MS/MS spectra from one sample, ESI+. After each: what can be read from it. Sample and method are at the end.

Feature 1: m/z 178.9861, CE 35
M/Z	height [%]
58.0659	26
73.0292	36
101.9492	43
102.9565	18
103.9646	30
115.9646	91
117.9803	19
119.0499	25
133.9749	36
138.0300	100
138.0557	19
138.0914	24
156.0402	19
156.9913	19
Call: Reads as inorganic or metal-containing ion. Elutes at 27.0 min.

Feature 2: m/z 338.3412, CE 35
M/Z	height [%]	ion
57.0708	38	C4H9+
69.0706	83	C5H9+
83.0861	88	C6H11+
93.0702	50	C7H9+
97.1018	100	C7H13+
111.1176	57	C8H15+
113.9414	47
197.8919	55
202.8421	44
221.1018	44
233.1055	51
292.7979	43
296.1543	52
Call: Ion formula probably C22H44NO+. This scan alone may not settle the call. Elutes at 27.1 min.

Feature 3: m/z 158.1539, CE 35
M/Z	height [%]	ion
56.9568	3
58.0659	10	C3H8N+ (C6H12O lost)
58.9261	3
95.0860	65	C7H11+ (C2H9NO lost)
99.0812	14	C6H11O+ (C3H9N lost)
102.0919	5	C5H12NO+ (C4H8 lost)
115.0873	4
117.0660	4
117.1025	20
123.0811	6
123.1176	5	C9H15+ (H2O + NH3 lost)
140.0706	3
141.0912	5
158.1540	100	precursor
Call: Likely formula C9H19NO ([M+H]+, ion C9H20NO+). The spectrum may be mixed. Elutes at 27.5 min.

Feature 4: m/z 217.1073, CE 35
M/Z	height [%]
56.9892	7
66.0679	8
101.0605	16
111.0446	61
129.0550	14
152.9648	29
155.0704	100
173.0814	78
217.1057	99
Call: Ion formula probably C9H14N4NaO+. This scan alone may not settle the call. Elutes at 27.8 min.

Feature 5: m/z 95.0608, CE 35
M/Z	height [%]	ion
53.9983	13
54.0347	11	C3H4N+ (C2H3N lost)
67.0296	2	C3H3N2+ (C2H4 lost)
67.0549	2
68.0502	9	C4H6N+ (HCN lost)
72.0450	1
95.0608	100	precursor
Call: Ion formula C5H7N2+; adduct and structure open. Elutes at 27.8 min.

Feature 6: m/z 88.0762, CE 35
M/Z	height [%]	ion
70.0658	19	C4H8N+ (H2O lost)
88.0762	100	precursor
Call: Likely formula C4H9NO ([M+H]+, ion C4H10NO+). This scan alone may not settle the call. Elutes at 27.2 min.
Chance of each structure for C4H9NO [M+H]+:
2-(1-Aziridinyl)ethanol, OCCN1CC1 0.29
(1-methylaziridin-2-yl)methanol, CN1CC1CO 0.06
3-amino-2-methylprop-2-en-1-ol, CC(=CN)CO 0.06
none of these 0.59

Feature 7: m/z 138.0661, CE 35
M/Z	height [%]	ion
63.9773	15
67.0826	15
98.0995	16
121.0401	63	C6H5N2O+ (NH3 lost)
138.0667	100	precursor
Call: Ion formula probably C6H8N3O+. Elutes at 27.3 min.
Chance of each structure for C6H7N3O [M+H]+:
isoniazid, NNC(=O)c1ccncc1 0.32
Nicotinic acid hydrazide, NNC(=O)c1cccnc1 0.05
none of these 0.63

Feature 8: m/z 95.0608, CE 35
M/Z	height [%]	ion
53.9983	17
54.0347	17	C3H4N+ (C2H3N lost)
67.0298	2	C3H3N2+ (C2H4 lost)
67.0549	1
68.0502	11	C4H6N+ (HCN lost)
72.0450	1
95.0609	100	precursor
Call: Ion formula C5H7N2+; adduct and structure open. Elutes at 27.1 min.

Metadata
Sample: a blank or control run
Repository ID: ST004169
